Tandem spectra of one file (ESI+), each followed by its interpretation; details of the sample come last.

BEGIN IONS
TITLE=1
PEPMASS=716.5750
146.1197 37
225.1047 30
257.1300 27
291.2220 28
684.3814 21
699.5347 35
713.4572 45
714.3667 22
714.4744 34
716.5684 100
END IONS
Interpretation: Ion formula probably C40H78NO9+. A better scan would help confirm this. RT 11.8 min.

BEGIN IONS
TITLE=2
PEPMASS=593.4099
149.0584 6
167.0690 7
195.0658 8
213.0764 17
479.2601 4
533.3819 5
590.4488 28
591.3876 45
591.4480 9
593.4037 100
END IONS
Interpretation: Ion formula probably C32H58NaO8+. RT 11.8 min.

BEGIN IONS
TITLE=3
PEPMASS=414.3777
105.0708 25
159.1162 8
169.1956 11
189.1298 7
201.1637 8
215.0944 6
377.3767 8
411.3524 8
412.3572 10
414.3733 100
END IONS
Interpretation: Ion formula probably C28H48NO+. A better scan would help confirm this. RT 11.8 min.

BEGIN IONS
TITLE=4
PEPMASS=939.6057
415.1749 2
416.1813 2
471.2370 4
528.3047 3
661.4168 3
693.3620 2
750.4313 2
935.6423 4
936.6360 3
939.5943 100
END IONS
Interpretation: Ion C56H84NaO10+, likely [M+Na]+ of C56H84O10; structure open. A better scan would help confirm this. RT 11.9 min.
Ranked candidates for C56H84O10 [M+Na]+: CC(C)(C)c1cc(CCC(=O)OCC(CO)(COC(=O)CCc2cc(C(C)(C)C)c(O)c(C(C)(C)C)c2)COC(=O)CCc2cc(C(C)(C)C)c(O)c(C(C)(C)C)c2)cc(C(C)(C)C)c1O: 27%; COCC(COC(=O)CCc1cc(C(C)C)c(O)c(C(C)(C)C)c1)(COC(=O)CCc1cc(C(C)(C)C)c(O)c(C(C)(C)C)c1)COC(=O)CCc1cc(C(C)(C)C)c(O)c(C(C)(C)C)c1: 5%; none of these: 68%

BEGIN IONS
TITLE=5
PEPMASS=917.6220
415.1757 97 C23H27O7+
416.1796 27
471.2391 75 C27H35O7+
472.2408 31
527.3007 77 C31H43O7+
528.3029 34
693.3638 41 C40H53O10+
749.4258 100 C44H61O10+
750.4280 44
805.4877 21 C48H69O10+
END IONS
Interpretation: [M+H]+ of C56H84O10; best candidate, uncertain: CC(C)(C)c1cc(CCC(=O)OCC(CO)(COC(=O)CCc2cc(C(C)(C)C)c(O)c(C(C)(C)C)c2)COC(=O)CCc2cc(C(C)(C)C)c(O)c(C(C)(C)C)c2)cc(C(C)(C)C)c1O. RT 11.9 min.
Ranked candidates for C56H84O10 [M+H]+: CC(C)(C)c1cc(CCC(=O)OCC(CO)(COC(=O)CCc2cc(C(C)(C)C)c(O)c(C(C)(C)C)c2)COC(=O)CCc2cc(C(C)(C)C)c(O)c(C(C)(C)C)c2)cc(C(C)(C)C)c1O: 66%; none of these: 34%

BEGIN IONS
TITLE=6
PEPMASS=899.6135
146.1170 2
205.1242 2
219.1750 100 C15H23O+
220.1778 18
221.1778 3
287.1623 2
479.3503 2
681.4326 3
682.4391 3
899.6033 70 C56H83O9+ (precursor)
END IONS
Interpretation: Ion formula probably C56H83O9+. RT 11.9 min.
Ranked candidates for C56H84O10 [M+H-H2O]+: CC(C)(C)c1cc(CCC(=O)OCC(CO)(COC(=O)CCc2cc(C(C)(C)C)c(O)c(C(C)(C)C)c2)COC(=O)CCc2cc(C(C)(C)C)c(O)c(C(C)(C)C)c2)cc(C(C)(C)C)c1O: 32%; none of these: 68%

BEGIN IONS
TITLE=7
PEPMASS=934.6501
219.1735 25 C15H23O+
415.1745 83 C23H27O7+
416.1737 20 C22H26NO7+
471.2382 76 C27H35O7+
472.2397 19
527.3017 66 C31H43O7+
528.3056 26
563.2230 20
749.4256 28 C44H61O10+
934.6407 100 C56H88NO10+ (precursor)
END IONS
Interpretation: Ion formula probably C56H88NO10+. Another ion of the same compound would help confirm this. RT 11.9 min.

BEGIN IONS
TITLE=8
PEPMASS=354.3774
111.1179 2 C8H15+
125.0934 2
158.1538 4 C9H20NO+
159.1518 2
200.1993 2 C12H26NO+
284.2946 23 C18H38NO+
285.2958 4
312.3371 1
352.3600 2
354.3734 100 C23H48NO+ (precursor)
END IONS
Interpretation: Ion C23H48NO+, likely [M+H]+ of C23H47NO; structure open. RT 11.9 min.
Ranked candidates for C23H47NO [M+H]+: amylamine-C18:0, CCCCCCCCCCCCCCCCCC(=O)NCCCCC: 9%; CCCCCCCCCCCCCCCCCC(=O)NCC(C)CC (in silico): 4%; N-(3-methylbutyl)octadecanamide, CCCCCCCCCCCCCCCCCC(=O)NCCC(C)C: 3%; none of these: 84%

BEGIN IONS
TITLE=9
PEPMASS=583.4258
151.0763 35 C9H11O2+
179.0714 40 C10H11O3+
197.0818 34 C10H13O4+
207.0655 26 C11H11O4+
225.0764 100 C11H13O5+
226.0805 17
281.1396 36 C15H21O5+
337.1985 13 C19H29O5+
411.2739 38 C23H39O6+
412.2758 21
END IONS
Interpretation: Ion formula probably C33H59O8+. Another ion of the same compound would help confirm this. RT 12.0 min.

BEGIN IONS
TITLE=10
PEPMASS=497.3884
109.0641 21 C7H9O+
137.0597 8 C8H9O2+
153.0553 20 C8H9O3+
181.0495 100 C9H9O4+
182.0535 13
199.0589 22 C9H11O5+
255.1224 49 C13H19O5+
256.1250 12
455.3276 13
495.3565 13
END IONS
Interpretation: Ion C29H53O6+, likely [M+H]+ of C29H52O6; structure open. RT 12.2 min.

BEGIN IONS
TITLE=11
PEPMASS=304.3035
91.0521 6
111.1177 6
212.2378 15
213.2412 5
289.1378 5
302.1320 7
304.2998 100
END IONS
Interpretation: [M]+ of C21H38N; a weak lead is Benzododecinium, CCCCCCCCCCCC[N+](C)(C)Cc1ccccc1 or something close to it. RT 12.2 min.

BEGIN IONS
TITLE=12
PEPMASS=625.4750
161.0606 16 C10H9O2+
163.0750 25 C10H11O2+
181.0484 50 C9H9O4+
207.0658 19 C11H11O4+
235.0605 27 C12H11O5+
253.0709 100 C12H13O6+
254.0738 21
271.0814 38 C12H15O7+
383.2103 18 C20H31O7+
625.4684 15 C36H65O8+ (precursor)
END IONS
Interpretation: Ion formula probably C36H65O8+. RT 12.3 min.

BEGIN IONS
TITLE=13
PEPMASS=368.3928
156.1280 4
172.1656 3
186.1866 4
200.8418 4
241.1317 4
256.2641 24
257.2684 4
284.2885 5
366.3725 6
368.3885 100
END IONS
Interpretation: Ion C24H50NO+, likely [M+H]+ of C24H49NO; structure open. RT 12.3 min.

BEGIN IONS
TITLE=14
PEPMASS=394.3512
133.0872 1
134.0962 13 C9H12N+
135.0997 1
135.1208 2
145.1030 2 C11H13+
322.2546 3 C23H32N+
323.2625 5
324.2629 2
392.1910 1
394.3489 100 C28H44N+ (precursor)
END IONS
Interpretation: [M+H]+ of C28H43N; best candidate, uncertain: DODPA, CC(C)(C)CC(C)(C)c1ccc(Nc2ccc(C(C)(C)CC(C)(C)C)cc2)cc1. Likely class: Benzene and substituted derivatives. A better scan would help confirm this. RT 12.4 min.
Ranked candidates for C28H43N [M+H]+: DODPA, CC(C)(C)CC(C)(C)c1ccc(Nc2ccc(C(C)(C)CC(C)(C)C)cc2)cc1: 58%; CCCCCC(C)(C)c1ccc(Nc2ccc(C(C)(C)CCCCC)cc2)cc1: 10%; CCC(C)(C)C(C)(C)c1ccc(Nc2ccc(C(C)(C)C(C)(C)CC)cc2)cc1: 3%; none of these: 29%

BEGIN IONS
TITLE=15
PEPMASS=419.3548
105.0691 3
123.1169 3
125.0606 4 C7H9O2+
135.1155 2
141.0547 3
153.0552 100 C8H9O3+
154.0579 8
163.1515 3
167.0703 3
419.3489 39 C27H47O3+ (precursor)
END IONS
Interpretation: Ion C27H47O3+, likely [M+H]+ of C27H46O3; structure open. RT 12.4 min.
Ranked candidates for C27H46O3 [M+H]+: CCCCCCCCCCCCCCCCCCCCC1=CC(=O)C=C(OC)C1=O (in silico): 8%; COc1c(O)cc(O)cc1CCC(C)CCCC(C)CCCC(C)CCC=C(C)C: 4%; none of these: 88%

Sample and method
Species: Cyanobacteria
MS platform: maXis
Preparation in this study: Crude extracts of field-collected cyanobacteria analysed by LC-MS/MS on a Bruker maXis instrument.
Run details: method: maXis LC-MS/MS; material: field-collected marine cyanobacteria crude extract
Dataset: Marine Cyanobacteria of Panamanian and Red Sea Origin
Tags: cyanobacteria
